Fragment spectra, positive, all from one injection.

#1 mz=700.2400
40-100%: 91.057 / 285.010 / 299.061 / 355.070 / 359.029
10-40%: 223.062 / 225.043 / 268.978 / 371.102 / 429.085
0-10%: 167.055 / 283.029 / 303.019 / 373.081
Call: Likely siloxane background ion. Confidence 0.95. Eluted at 21.5 min.

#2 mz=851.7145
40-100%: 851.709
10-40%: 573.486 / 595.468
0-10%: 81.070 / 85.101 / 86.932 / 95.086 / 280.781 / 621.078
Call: Ion formula probably C53H96NaO6+. Another ion of the same compound would help confirm this. Eluted at 21.6 min.

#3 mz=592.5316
40-100%: 276.269 [C19H34N+] / 280.265 [C18H34NO+]
10-40%: 91.054 [C7H7+] / 95.086 [C7H11+] / 119.086 [C9H11+] / 259.243 [C19H31+] / 510.506 / 538.500 [C37H64NO+ loss of 3 H2O] / 556.507 [C37H66NO2+ loss of 2 H2O]
0-10%: 81.070 [C6H9+] / 83.086 [C6H11+] / 121.101 [C9H13+] / 294.279 [C19H36NO+] / 376.320 [C24H42NO2+]
Call: Ion formula probably C37H70NO4+. Confidence 0.81. Eluted at 21.6 min.

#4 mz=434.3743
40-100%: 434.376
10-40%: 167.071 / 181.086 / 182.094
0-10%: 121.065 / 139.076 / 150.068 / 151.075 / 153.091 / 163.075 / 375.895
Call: By mass alone: 167.071 C9H11O3+, 121.065 C8H9O+. Eluted at 21.7 min.

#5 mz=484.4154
40-100%: 84.081 [C5H10N+] / 484.416 [precursor]
10-40%: 426.373 [C29H48NO+ loss of C3H6O]
0-10%: 86.060 [C4H8NO+] / 95.086 [C7H11+] / 109.101 [C8H13+] / 112.112 [C7H14N+] / 121.101 [C9H13+] / 135.117 [C10H15+] / 191.179 [C14H23+] / 229.196 [C17H25+]
Call: Ion formula probably C32H54NO2+. Confidence 0.74. Eluted at 21.7 min.

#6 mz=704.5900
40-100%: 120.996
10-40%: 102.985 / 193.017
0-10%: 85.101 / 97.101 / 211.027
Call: By mass alone: 97.101 C7H13+, 85.101 C6H13+. Eluted at 21.7 min.

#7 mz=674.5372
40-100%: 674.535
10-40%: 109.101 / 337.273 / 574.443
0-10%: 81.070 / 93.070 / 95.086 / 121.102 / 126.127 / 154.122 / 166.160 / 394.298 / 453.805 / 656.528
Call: Losses from the precursor: H2O to 656.528. By mass alone: 154.122 C9H16NO+, 126.127 C8H16N+, 121.102 C9H13+, 109.101 C8H13+, 95.086 C7H11+, 93.070 C7H9+, 81.070 C6H9+. Eluted at 21.9 min.

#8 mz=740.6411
40-100%: 109.101 [C8H13+] / 467.374 [C28H51O5+]
10-40%: 95.086 [C7H11+] / 551.503 [C35H67O4+]
0-10%: 81.070 [C6H9+] / 83.086 [C6H11+] / 85.101 [C6H13+] / 173.118 [C9H17O3+] / 561.051 / 655.028 / 690.827
Call: Ion formula probably C44H86NO7+. Eluted at 22.0 min.

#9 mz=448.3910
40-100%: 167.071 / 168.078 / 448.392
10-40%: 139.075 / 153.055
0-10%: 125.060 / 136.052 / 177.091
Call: By mass alone: 167.071 C9H11O3+, 153.055 C8H9O3+, 125.060 C7H9O2+. Formula candidates: C25H55NO3P+ 0.11. Eluted at 22.0 min.

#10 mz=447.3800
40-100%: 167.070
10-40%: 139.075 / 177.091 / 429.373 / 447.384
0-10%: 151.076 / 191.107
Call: By mass alone: 151.076 C9H11O2+. Formula candidates: C27H52NaO3+ 0.08. Eluted at 22.0 min.

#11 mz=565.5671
40-100%: 282.279 [C18H36NO+] / 310.310 [C20H40NO+]
10-40%: 281.294 / 299.306 [C18H39N2O+] / 309.326 [C20H41N2+] / 327.337 [C20H43N2O+] / 565.564 [precursor]
Call: [M+H]+ of C36H72N2O2; a weak lead is N-[2-(hexadecanoylamino)ethyl]octadecanamide, CCCCCCCCCCCCCCCCCC(=O)NCCNC(=O)CCCCCCCCCCCCCCC or something close to it. Class: Fatty Acyls. Confidence 0.52. Eluted at 22.0 min.
Structure candidates for C36H72N2O2 [M+H]+, most likely first: N-[2-(hexadecanoylamino)ethyl]octadecanamide, CCCCCCCCCCCCCCCCCC(=O)NCCNC(=O)CCCCCCCCCCCCCCC: 0.43; none of these: 0.57

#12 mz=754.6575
40-100%: 313.273 [C19H37O3+] / 481.389 [C29H53O5+] / 719.620 [C45H83O6+ loss of H2O + NH3]
10-40%: 81.070 [C6H9+] / 83.086 [C6H11+] / 95.086 [C7H11+] / 97.102 [C7H13+] / 109.101 [C8H13+] / 125.096 [C8H13O+] / 339.290 [C21H39O3+] / 455.372 / 577.521 [C37H69O4+]
0-10%: 79.055 [C6H7+] / 135.117 [C10H15+]
Call: Ion formula probably C45H88NO7+. Eluted at 22.0 min.

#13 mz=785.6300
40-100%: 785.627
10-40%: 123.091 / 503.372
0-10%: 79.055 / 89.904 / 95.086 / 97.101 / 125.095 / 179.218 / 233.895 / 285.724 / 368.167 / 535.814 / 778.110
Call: Ion formula probably C47H86NaO7+. Another ion of the same compound would help confirm this. Eluted at 22.1 min.

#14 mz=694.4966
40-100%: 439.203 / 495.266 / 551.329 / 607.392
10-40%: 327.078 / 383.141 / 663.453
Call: Losses from the precursor: CH5N to 663.453. Formula candidates: C43H69NO4P+ 0.24. Eluted at 22.1 min.

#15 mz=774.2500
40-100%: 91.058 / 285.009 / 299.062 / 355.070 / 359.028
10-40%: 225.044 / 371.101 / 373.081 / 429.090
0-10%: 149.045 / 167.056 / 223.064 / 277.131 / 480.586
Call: Likely siloxane background ion. Confidence 0.95. Eluted at 22.2 min.

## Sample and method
Source: Fusarium culmorum
Instrument: Q-Exactive
Preparation in this study: Extracts from PDA agar plates; untargeted LC-MS/MS on a Q-Exactive.
Sample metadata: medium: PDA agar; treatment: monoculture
Title: Fusarium - Serratia Interaction
